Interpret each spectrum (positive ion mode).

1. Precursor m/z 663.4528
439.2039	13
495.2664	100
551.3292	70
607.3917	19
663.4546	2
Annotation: Tentatively Tris(2,4-di-tert-butylphenyl)phosphate, CC(C)(C)c1ccc(OP(=O)(Oc2ccc(C(C)(C)C)cc2C(C)(C)C)Oc2ccc(C(C)(C)C)cc2C(C)(C)C)c(C(C)(C)C)c1 (C42H63O4P, [M+H]+). Class: Organic phosphoric acids and derivatives. Eluted at 4754 s.
Peak formulas, by exact mass: m/z 663.4546 C42H64O4P+ precursor; m/z 607.3917 C38H56O4P+ loss of C4H8; m/z 551.3292 C34H48O4P+ loss of C8H16; m/z 495.2664 C30H40O4P+ loss of C12H24; m/z 439.2039 C26H32O4P+
Ranked candidates for C42H63O4P [M+H]+: Tris(2,4-di-tert-butylphenyl)phosphate, CC(C)(C)c1ccc(OP(=O)(Oc2ccc(C(C)(C)C)cc2C(C)(C)C)Oc2ccc(C(C)(C)C)cc2C(C)(C)C)c(C(C)(C)C)c1: 54%; tris(3,5-ditert-butylphenyl) phosphate, CC(C)(C)c1cc(OP(=O)(Oc2cc(C(C)(C)C)cc(C(C)(C)C)c2)Oc2cc(C(C)(C)C)cc(C(C)(C)C)c2)cc(C(C)(C)C)c1: 4%; something else: 42%

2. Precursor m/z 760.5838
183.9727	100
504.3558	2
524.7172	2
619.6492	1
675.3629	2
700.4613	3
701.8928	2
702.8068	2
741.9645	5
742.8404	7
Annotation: Tentative composition C42H83NO8P+. This scan alone may not settle the call. Much of the strong signal is not assigned to this ion. Eluted at 4757 s.

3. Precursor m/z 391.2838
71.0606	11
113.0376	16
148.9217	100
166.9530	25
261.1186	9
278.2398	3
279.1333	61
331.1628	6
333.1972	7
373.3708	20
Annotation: Tentative composition C24H39O4+. This scan alone may not settle the call. Much of the strong signal is not assigned to this ion. Eluted at 4758 s.

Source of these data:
Sample origin: Homo sapiens
Instrument: LTQ Orbitrap Velos
Preparation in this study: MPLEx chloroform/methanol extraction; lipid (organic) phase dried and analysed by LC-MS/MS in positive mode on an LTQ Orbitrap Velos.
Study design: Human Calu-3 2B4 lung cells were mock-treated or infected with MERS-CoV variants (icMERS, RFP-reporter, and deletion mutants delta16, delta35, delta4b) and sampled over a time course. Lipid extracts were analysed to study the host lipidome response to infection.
Sample: method: lipidomics, positive mode; time: 0 hours; material: Calu-3 2B4 cells; treatment: MERS-CoV delta4b mutant infection
Title: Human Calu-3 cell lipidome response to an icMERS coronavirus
